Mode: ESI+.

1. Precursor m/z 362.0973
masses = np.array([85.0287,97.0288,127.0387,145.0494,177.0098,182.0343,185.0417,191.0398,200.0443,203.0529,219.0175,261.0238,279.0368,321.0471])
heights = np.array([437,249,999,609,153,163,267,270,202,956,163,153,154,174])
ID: Precursor loses C6H10O5 to 200.0443, C6H12O6 to 182.0343. Small ions: 97.0288 C5H5O2+, 85.0287 C4H5O2+. Formula: undetermined. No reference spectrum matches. Retention time: 26 s.

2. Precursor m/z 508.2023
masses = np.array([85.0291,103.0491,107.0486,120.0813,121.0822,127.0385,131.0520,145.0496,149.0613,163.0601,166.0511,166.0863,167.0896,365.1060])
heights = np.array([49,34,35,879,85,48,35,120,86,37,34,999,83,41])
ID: Ion formula probably C21H34NO13+. Another ion of the same compound would help confirm this. (p = 0.72). Retention time: 34 s.

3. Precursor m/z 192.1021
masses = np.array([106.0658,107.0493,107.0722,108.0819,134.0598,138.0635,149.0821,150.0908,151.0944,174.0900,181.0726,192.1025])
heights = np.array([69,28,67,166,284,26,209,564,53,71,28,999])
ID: Precursor loses C2H2O to 150.0908. Ion formula C11H14NO2+; adduct and structure open. A better scan would help confirm this. (p = 0.98). Retention time: 164 s.

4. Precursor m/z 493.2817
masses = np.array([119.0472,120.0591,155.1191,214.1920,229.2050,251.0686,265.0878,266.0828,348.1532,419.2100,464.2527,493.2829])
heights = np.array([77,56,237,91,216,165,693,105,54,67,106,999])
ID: Main product ions: 464.2527 C27H34N3O4+, 214.1920 C11H24N3O+. Tentatively O=C1C2c3cc(ccc3OC2c2ccc(O)cc2)C2CC(O)=NCCCN1CCCCNCCCN2 or a related isomer (C28H36N4O4, [M+H]+). (p = 0.51). Retention time: 208 s.
Candidates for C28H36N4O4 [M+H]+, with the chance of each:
- O=C1C2c3cc(ccc3OC2c2ccc(O)cc2)C2CC(O)=NCCCN1CCCCNCCCN2: 35%
- O=C1CC2NCCCNCCCCN(CCCN1)C(=O)C=Cc1ccc(O)c(c1)Oc1ccc2cc1: 12%
- O=C1CC2NCCCNCCCCN(CCCN1)C(=O)C1c3c(cccc32)OC1c1ccc(O)cc1: 11%
- O=C1CC2NCCCCNCCCN(CCCN1)C(=O)C1c3cc2ccc3OC1c1ccc(O)cc1: 6%
- other: 36%

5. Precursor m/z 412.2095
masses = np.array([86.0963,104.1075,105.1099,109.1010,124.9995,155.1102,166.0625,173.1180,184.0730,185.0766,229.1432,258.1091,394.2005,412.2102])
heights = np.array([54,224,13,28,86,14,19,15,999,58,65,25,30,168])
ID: A weak lead: LPC 9:1;O, C17H34NO8P, [M+H]+. (p = 0.51). Retention time: 210 s.

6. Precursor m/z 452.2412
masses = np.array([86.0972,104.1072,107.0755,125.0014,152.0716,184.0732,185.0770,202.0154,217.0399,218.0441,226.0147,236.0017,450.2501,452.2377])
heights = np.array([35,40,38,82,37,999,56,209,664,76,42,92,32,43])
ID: A weak lead: PC 12:1, C20H38NO8P, [M+H]+. A better scan would help confirm this. (p = 0.72). Retention time: 257 s.

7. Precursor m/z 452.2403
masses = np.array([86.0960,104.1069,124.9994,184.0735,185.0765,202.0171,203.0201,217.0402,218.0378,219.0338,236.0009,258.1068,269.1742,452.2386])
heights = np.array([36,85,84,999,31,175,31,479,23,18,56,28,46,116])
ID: A weak lead: LPC 12:2;O, C20H38NO8P, [M+H]+. (p = 0.76). Retention time: 259 s.

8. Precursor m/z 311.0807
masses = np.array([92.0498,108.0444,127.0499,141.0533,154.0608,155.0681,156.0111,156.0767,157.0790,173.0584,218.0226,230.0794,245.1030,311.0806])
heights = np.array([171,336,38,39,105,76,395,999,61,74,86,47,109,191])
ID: Likely Sulfadimethoxine, COc1cc(NS(=O)(=O)c2ccc(N)cc2)nc(OC)n1 (C12H14N4O4S, [M+H]+). (p = 0.79). Retention time: 262 s.
Candidates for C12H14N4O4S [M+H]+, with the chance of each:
- Sulfadimethoxine, COc1cc(NS(=O)(=O)c2ccc(N)cc2)nc(OC)n1: 79%
- sulphamoprine, COc1cc(OC)nc(NS(=O)(=O)c2ccc(N)cc2)n1: 9%
- Sulfadoxine, COc1ncnc(NS(=O)(=O)c2ccc(N)cc2)c1OC: 5%
- other: 7%

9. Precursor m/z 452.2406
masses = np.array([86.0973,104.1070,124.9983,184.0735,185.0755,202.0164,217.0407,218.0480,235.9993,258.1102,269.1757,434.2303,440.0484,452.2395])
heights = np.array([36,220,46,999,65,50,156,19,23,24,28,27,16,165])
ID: A weak lead: LPC 12:2;O, C20H38NO8P, [M+H]+. (p = 0.79). Retention time: 262 s.

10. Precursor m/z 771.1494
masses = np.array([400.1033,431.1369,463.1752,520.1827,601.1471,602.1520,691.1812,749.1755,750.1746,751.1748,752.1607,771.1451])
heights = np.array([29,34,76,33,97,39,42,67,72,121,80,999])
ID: Ion formula C37H36N2NaO9S3+; adduct and structure open. Another ion of the same compound would help confirm this. Retention time: 267 s.

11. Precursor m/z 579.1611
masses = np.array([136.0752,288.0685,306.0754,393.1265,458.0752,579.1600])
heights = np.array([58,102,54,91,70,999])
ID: [M]+ of C30H31N2O6S2; best candidate, uncertain: CCNc1ccc(C(=C2C=CC(=[N+](CC)Cc3cccc(S(=O)(=O)O)c3)C=C2)c2ccccc2S(=O)(=O)O)cc1. (p = 0.66). Retention time: 278 s.
Candidates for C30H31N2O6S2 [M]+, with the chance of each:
- CCNc1ccc(C(=C2C=CC(=[N+](CC)Cc3cccc(S(=O)(=O)O)c3)C=C2)c2ccccc2S(=O)(=O)O)cc1: 66%
- other: 34%

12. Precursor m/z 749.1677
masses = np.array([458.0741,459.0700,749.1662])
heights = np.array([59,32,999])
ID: Ion formula C37H37N2O9S3+; adduct and structure open. Likely class: Benzene and substituted derivatives. A better scan would help confirm this. (p = 0.91). Retention time: 293 s.

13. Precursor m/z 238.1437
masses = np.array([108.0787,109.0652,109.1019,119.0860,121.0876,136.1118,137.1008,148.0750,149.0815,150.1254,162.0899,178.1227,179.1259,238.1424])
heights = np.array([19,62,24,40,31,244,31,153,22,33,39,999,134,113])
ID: Precursor loses C2H4O2 to 178.1227. Likely formula C13H19NO3 ([M+H]+, ion C13H20NO3+). (p = 0.86). Retention time: 324 s.

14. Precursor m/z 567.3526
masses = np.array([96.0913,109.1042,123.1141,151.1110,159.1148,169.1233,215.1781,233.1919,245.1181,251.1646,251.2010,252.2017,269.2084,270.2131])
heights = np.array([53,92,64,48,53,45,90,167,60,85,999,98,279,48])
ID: Ion formula probably C31H51O9+. Another ion of the same compound would help confirm this. (p = 0.67). Retention time: 326 s.

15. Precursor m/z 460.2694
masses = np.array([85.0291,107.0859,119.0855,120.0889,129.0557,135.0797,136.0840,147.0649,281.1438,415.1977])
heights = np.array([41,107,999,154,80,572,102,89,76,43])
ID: Ion formula probably C26H38NO6+. A better scan would help confirm this. (p = 0.70). Retention time: 377 s.

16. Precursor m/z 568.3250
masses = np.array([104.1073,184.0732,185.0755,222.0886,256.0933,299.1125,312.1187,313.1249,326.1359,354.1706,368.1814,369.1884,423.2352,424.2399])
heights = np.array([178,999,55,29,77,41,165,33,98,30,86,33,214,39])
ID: A weak lead: PC 18:1;O2, C26H50NO10P, [M+H]+. (p = 0.59). Retention time: 380 s.

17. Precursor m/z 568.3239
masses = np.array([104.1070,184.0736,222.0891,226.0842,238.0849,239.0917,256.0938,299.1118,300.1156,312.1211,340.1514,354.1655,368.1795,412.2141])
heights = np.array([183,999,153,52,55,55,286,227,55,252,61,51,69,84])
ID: Main product ions: 256.0938 C8H19NO6P+, 184.0736 C5H15NO4P+. A weak lead: PC 18:1;O2, C26H50NO10P, [M+H]+. (p = 0.58). Retention time: 383 s.

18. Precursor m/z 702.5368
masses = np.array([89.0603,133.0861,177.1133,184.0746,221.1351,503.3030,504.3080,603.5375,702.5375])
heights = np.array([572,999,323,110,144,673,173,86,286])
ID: Likely formula C35H72O12 ([M+NH4]+, ion C35H76NO12+). A better scan would help confirm this. (p = 0.71). Retention time: 485 s.
Candidates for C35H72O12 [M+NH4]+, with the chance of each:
- CCCCCCCCCCCCCOCCOCCOCCOCCOCCOCCOCCOCCOCCOCCOCCO: 13%
- CC(C)CCCCCCCCCCOCCOCCOCCOCCOCCOCCOCCOCCOCCOCCOCCO: 4%
- other: 83%

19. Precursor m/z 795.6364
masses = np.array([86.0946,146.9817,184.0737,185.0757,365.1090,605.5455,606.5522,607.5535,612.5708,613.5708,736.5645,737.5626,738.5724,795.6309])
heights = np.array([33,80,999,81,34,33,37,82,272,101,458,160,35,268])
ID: Precursor loses C3H9N to 736.5645. Peaks explained: 736.5645 C41H80NNaO6P+, 146.9817 C2H5NaO4P+. Ion formula probably C44H89N2NaO6P+. (p = 0.90). Retention time: 519 s.

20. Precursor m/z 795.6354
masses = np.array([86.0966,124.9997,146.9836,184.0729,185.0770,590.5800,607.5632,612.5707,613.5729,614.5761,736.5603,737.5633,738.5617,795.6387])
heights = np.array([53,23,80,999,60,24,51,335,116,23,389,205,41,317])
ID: Precursor loses C3H9N to 736.5603. Ion formula probably C44H89N2NaO6P+. (p = 0.90). Retention time: 527 s.

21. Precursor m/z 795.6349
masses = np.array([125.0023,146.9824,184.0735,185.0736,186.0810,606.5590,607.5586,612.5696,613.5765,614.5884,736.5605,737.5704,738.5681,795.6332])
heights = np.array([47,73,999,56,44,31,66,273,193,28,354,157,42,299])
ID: Precursor loses C3H9N to 736.5605. Ion formula probably C44H89N2NaO6P+. (p = 0.90). Retention time: 529 s.

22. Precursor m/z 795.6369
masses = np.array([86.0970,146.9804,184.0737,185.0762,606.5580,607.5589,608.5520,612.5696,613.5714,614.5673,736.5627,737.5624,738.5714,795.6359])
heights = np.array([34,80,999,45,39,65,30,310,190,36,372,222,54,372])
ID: Precursor loses C3H9N to 736.5627. Ion formula probably C44H89N2NaO6P+. (p = 0.90). Retention time: 559 s.

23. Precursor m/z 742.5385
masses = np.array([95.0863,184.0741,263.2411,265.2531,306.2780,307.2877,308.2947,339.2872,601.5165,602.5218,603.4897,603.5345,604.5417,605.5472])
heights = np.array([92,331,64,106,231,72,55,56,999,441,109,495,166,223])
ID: Ion formula C41H77NO8P+; adduct and structure open. Likely class: Glycerophospholipids. (p = 0.99). Retention time: 578 s.

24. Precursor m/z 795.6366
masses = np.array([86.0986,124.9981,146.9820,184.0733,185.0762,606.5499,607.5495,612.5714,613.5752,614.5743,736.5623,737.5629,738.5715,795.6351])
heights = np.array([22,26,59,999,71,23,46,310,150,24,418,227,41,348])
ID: Precursor loses C3H9N to 736.5623. Main product ions: 736.5623 C41H80NNaO6P+, 146.9820 C2H5NaO4P+. Ion formula probably C44H89N2NaO6P+. (p = 0.90). Retention time: 589 s.

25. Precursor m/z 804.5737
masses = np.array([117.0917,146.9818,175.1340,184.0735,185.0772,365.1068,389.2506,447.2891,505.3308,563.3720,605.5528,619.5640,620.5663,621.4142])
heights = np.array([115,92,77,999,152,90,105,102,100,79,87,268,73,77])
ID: Ion formula probably C43H83NO10P+. A better scan would help confirm this. (p = 0.72). Retention time: 621 s.

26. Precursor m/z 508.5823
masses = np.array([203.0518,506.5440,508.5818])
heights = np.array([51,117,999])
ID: Ion formula probably C35H74N+. A better scan would help confirm this. Retention time: 660 s.

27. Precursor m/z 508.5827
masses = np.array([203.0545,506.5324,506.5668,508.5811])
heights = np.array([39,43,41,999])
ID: Ion formula probably C35H74N+. A better scan would help confirm this. Retention time: 681 s.

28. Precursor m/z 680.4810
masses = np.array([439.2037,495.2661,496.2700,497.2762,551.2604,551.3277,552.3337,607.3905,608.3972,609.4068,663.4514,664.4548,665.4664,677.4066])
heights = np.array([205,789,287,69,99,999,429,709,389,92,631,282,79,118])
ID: Likely Tris(2,4-di-tert-butylphenyl)phosphate, CC(C)(C)c1ccc(OP(=O)(Oc2ccc(C(C)(C)C)cc2C(C)(C)C)Oc2ccc(C(C)(C)C)cc2C(C)(C)C)c(C(C)(C)C)c1 (C42H63O4P, [M+NH4]+). Likely class: Organic phosphoric acids and derivatives. (p = 0.83). Retention time: 710 s.
Candidates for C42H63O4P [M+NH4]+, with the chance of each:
- Tris(2,4-di-tert-butylphenyl)phosphate, CC(C)(C)c1ccc(OP(=O)(Oc2ccc(C(C)(C)C)cc2C(C)(C)C)Oc2ccc(C(C)(C)C)cc2C(C)(C)C)c(C(C)(C)C)c1: 83%
- other: 17%

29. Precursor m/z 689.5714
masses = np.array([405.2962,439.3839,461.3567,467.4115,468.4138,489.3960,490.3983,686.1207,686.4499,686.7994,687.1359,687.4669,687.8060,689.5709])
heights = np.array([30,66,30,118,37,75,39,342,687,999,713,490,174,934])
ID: Ion formula probably C41H78NaO6+. Much of the strong signal is not assigned to this ion. Retention time: 715 s.

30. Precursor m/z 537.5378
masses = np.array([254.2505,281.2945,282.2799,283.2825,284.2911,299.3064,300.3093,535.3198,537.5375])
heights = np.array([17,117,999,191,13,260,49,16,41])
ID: Fragment formulas: 299.3064 C18H39N2O+, 282.2799 C18H36NO+. Tentatively N-[2-(hexadecanoylamino)ethyl]hexadecanamide, CCCCCCCCCCCCCCCC(=O)NCCNC(=O)CCCCCCCCCCCCCCC or a related isomer (C34H68N2O2, [M+H]+). Likely class: Fatty Acyls. (p = 0.68). Retention time: 718 s.
Candidates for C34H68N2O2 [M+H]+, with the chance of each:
- N-[2-(hexadecanoylamino)ethyl]hexadecanamide, CCCCCCCCCCCCCCCC(=O)NCCNC(=O)CCCCCCCCCCCCCCC: 68%
- other: 32%

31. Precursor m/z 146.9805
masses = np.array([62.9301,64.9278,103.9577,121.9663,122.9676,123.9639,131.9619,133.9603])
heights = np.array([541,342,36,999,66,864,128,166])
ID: Reads as inorganic or metal-containing ion. (p = 0.80). Retention time: 787 s.

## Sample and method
Source given for the study: food metagenome
Acquired on: maXis
Method: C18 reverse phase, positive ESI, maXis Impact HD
Extract: ethanol-water
Material: food
Title: GFOP - Food - Plate1-26;28
MassIVE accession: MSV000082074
